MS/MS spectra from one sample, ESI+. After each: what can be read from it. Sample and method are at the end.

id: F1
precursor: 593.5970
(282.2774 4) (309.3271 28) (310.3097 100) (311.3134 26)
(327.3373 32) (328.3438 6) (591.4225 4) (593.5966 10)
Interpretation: Peaks explained: 327.3373 C20H43N2O+, 310.3097 C20H40NO+. [M+H]+ of C38H76N2O2; probably CCCCCCCCCCCCCCCCCC(=O)NCCNC(=O)CCCCCCCCCCCCCCCCC or a near isomer. Observed at 708 s.
Ranked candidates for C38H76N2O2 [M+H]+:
0.75 CCCCCCCCCCCCCCCCCC(=O)NCCNC(=O)CCCCCCCCCCCCCCCCC
0.25 something else

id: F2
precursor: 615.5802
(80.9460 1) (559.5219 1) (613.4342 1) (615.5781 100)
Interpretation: Composition C38H76N2NaO2+; not identified further. This ion alone may not settle the call. Observed at 709 s.

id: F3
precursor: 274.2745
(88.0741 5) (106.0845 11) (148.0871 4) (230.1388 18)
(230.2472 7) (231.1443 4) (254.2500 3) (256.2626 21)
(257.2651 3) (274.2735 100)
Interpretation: Neutral losses: H2O to 256.2626. Fragments: 256.2626 C16H34NO+, 230.2472 C14H32NO+. Tentatively Lauryldiethanolamine, CCCCCCCCCCCCN(CCO)CCO or a related isomer (C16H35NO2, [M+H]+). Observed at 728 s.

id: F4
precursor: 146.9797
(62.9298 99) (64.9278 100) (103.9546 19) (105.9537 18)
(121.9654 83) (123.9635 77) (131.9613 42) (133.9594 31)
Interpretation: Likely inorganic or metal-containing ion. Observed at 729 s.

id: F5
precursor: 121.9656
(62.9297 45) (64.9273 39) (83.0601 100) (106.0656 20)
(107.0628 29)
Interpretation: Not annotated. Observed at 729 s.

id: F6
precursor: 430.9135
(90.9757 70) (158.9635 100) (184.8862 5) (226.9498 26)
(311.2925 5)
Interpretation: Likely salt cluster ion: C6H6O12Na7+. Observed at 730 s.

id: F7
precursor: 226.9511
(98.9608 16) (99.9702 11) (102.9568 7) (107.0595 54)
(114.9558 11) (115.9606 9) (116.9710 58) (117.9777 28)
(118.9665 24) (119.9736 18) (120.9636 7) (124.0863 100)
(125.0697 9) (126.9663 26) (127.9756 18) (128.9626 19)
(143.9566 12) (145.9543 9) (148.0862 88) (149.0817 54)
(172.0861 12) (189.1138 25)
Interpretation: No confident match or formula. Observed at 731 s.

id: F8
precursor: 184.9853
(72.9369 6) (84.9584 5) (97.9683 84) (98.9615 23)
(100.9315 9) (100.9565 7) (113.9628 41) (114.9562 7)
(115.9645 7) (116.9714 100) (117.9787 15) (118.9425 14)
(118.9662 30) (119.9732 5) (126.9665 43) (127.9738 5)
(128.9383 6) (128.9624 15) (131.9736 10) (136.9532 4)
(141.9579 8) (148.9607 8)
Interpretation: Likely inorganic or metal-containing ion. Observed at 736 s.

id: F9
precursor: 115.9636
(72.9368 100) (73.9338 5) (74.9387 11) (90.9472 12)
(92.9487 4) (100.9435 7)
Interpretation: Likely inorganic or metal-containing ion. Observed at 736 s.

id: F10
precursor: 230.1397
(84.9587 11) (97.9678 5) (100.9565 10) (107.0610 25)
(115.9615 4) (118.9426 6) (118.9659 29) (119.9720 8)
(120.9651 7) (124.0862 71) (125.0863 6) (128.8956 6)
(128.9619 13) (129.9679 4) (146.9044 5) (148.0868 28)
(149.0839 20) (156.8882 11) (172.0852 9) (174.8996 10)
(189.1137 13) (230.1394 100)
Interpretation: Best ion formula, uncertain: C12H16N5+. This spectrum alone may not be enough to confirm it. Observed at 736 s.

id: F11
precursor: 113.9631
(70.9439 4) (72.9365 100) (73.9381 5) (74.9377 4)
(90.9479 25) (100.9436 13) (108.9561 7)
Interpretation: Likely inorganic or metal-containing ion. Observed at 738 s.

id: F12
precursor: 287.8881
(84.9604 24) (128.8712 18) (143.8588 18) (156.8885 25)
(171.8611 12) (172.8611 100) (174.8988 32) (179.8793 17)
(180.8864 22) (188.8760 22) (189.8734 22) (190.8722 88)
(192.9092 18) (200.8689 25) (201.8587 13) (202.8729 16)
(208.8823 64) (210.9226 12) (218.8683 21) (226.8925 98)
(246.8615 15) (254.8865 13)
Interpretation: Likely inorganic or metal-containing ion. Observed at 738 s.

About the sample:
Sample origin: Acinonyx jubatus
Instrument: maXis
Preparation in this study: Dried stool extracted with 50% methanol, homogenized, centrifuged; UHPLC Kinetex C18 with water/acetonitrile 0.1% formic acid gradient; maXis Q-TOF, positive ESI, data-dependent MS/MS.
Sample metadata: treatment: pre-transition diet; material: feces; health: healthy
Title: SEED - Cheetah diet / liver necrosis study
